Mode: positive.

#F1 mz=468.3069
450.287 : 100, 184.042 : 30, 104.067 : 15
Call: Best ion formula, uncertain: C22H47NO7P+. A better scan would help confirm this. Some main peaks are unassigned, so the spectrum may be mixed. Retention time: 372 s.

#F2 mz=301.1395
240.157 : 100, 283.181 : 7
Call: Composition C16H22NaO4+; not identified further. Another ion of the same compound would help confirm this. Retention time: 385 s.

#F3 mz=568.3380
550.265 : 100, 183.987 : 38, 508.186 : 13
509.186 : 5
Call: Best ion formula, uncertain: C30H51NO7P+. A better scan would help confirm this. Some main peaks are unassigned, so the spectrum may be mixed. Retention time: 387 s.

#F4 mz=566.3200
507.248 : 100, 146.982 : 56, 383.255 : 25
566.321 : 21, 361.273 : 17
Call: Likely the lipid LPC 20:4 (C28H50NO7P, [M+Na]+). Retention time: 392 s.
Annotated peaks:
m/z 146.982 C2H5NaO4P+
m/z 361.273 C23H37O3+
m/z 507.248 C25H41NaO7P+ loss of C3H9N
m/z 566.321 precursor

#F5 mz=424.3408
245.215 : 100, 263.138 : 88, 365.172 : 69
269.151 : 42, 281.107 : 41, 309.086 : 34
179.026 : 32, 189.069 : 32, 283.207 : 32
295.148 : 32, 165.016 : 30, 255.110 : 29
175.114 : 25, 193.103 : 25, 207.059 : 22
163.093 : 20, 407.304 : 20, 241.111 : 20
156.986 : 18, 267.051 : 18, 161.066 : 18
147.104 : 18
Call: Best ion formula, uncertain: C25H46NO4+. Retention time: 397 s.

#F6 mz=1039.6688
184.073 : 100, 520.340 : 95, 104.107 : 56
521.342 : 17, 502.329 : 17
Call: Best ion formula, uncertain: C52H101N2O14P2+. Class: Glycerophospholipids. Retention time: 408 s.
Annotated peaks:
m/z 104.107 C5H14NO+
m/z 184.073 C5H15NO4P+

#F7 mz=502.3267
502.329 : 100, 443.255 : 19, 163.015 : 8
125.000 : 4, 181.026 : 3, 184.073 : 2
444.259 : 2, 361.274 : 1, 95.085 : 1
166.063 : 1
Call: Best ion formula, uncertain: C26H49NO6P+. Retention time: 410 s.
Annotated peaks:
m/z 95.085 C7H11+
m/z 125.000 C2H6O4P+
m/z 163.015 C5H8O4P+
m/z 166.063 C5H13NO3P+
m/z 181.026 C5H10O5P+
m/z 184.073 C5H15NO4P+
m/z 361.274 C23H37O3+
m/z 443.255 C23H40O6P+ loss of C3H9N
m/z 502.329 precursor

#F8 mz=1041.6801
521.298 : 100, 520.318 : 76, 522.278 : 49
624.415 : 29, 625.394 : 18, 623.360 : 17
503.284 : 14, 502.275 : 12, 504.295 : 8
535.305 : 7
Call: Best ion formula, uncertain: C52H101N2O14P2+. What was isolated is the M+2 isotope of that ion. Retention time: 411 s.

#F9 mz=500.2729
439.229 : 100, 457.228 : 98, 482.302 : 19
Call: Composition C23H44NNaO7P+; not identified further. A better scan would help confirm this. Some main peaks are unassigned, so the spectrum may be mixed. Retention time: 424 s.

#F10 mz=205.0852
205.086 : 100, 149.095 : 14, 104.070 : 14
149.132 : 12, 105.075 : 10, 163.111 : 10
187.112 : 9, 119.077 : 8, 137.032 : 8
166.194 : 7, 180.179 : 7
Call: Best ion formula, uncertain: C12H13O3+. Retention time: 424 s.

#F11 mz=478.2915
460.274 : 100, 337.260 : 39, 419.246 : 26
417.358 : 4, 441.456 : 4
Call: Composition C23H45NO7P+; not identified further. A better scan would help confirm this. Retention time: 430 s.

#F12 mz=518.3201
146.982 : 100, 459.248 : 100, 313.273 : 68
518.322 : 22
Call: Tentatively the lipid LPC 16:0 (C24H50NO7P, [M+Na]+). Retention time: 432 s.
Annotated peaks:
m/z 146.982 C2H5NaO4P+
m/z 313.273 C19H37O3+
m/z 459.248 C21H41NaO7P+ loss of C3H9N
m/z 518.322 precursor

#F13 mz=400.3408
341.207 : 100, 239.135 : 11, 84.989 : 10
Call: Composition C23H46NO4+; not identified further. Some main peaks are unassigned, so the spectrum may be mixed. Retention time: 433 s.

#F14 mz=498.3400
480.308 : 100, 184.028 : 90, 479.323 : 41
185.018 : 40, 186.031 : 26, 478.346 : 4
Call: Best ion formula, uncertain: C27H48NO7+. A better scan would help confirm this. Retention time: 435 s.

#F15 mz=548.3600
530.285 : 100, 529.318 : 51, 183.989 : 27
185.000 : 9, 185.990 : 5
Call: Composition C28H53NO7P+; not identified further. What was isolated is the M+2 isotope of that ion. Retention time: 436 s.

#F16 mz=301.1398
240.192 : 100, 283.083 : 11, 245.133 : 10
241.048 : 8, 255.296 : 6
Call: Best ion formula, uncertain: C16H22NaO4+. Retention time: 437 s.

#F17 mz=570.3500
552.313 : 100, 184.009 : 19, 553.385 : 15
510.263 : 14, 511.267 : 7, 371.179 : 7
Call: Composition C30H53NO7P+; not identified further. A better scan would help confirm this. Some main peaks are unassigned, so the spectrum may be mixed. Retention time: 439 s.

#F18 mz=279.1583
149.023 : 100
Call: [M+H]+ of C16H22O4; a weak lead is Dibutyl phthalate, CCCCOC(=O)c1ccccc1C(=O)OCCCC or something close to it. Class: Benzene and substituted derivatives. Retention time: 441 s.
Possible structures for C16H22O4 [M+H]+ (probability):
Dibutyl phthalate, CCCCOC(=O)c1ccccc1C(=O)OCCCC, p=0.52
Diisobutyl phthalate, CC(C)COC(=O)c1ccccc1C(=O)OCC(C)C, p=0.07
MEHP, CCCCC(CC)COC(=O)c1ccccc1C(=O)O, p=0.05
none of these, p=0.36
Annotated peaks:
m/z 149.023 C8H5O3+

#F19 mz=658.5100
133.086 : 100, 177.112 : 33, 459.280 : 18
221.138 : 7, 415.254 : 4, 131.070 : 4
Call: Likely formula C33H68O11 ([M+NH4]+, ion C33H72NO11+). Retention time: 444 s.
Possible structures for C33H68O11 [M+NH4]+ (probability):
CCCCCCCCCCCC(C)OCCOCCOCCOCCOCCOCCOCCOCCOCCOCCO, p=0.13
C13-Alcohol-10-ethoxylate, CCCCCCCCCCCCCOCCOCCOCCOCCOCCOCCOCCOCCOCCOCCO, p=0.11
none of these, p=0.76
Annotated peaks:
m/z 131.070 C6H11O3+
m/z 133.086 C6H13O3+
m/z 177.112 C8H17O4+
m/z 221.138 C10H21O5+
m/z 415.254 C18H39O10+
m/z 459.280 C20H43O11+

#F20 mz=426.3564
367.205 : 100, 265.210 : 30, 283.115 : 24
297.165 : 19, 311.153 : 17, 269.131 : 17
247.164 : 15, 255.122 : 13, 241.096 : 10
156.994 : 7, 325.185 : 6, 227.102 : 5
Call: Best ion formula, uncertain: C25H48NO4+. A better scan would help confirm this. Some main peaks are unassigned, so the spectrum may be mixed. Retention time: 447 s.

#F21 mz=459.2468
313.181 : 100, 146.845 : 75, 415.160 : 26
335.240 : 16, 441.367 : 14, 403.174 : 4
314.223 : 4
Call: Best ion formula, uncertain: C21H41NaO7P+. A better scan would help confirm this. Retention time: 455 s.

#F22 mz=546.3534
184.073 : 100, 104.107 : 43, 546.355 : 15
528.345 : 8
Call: Likely the lipid LPC 20:3 (C28H52NO7P, [M+H]+). Retention time: 457 s.
Annotated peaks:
m/z 104.107 C5H14NO+
m/z 184.073 C5H15NO4P+
m/z 528.345 C28H51NO6P+ loss of H2O
m/z 546.355 precursor

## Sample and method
Source: Homo sapiens
MS platform: LTQ Velos ETD
Method: LC-MS/MS lipidomics positive mode
Material: blood plasma
Clinical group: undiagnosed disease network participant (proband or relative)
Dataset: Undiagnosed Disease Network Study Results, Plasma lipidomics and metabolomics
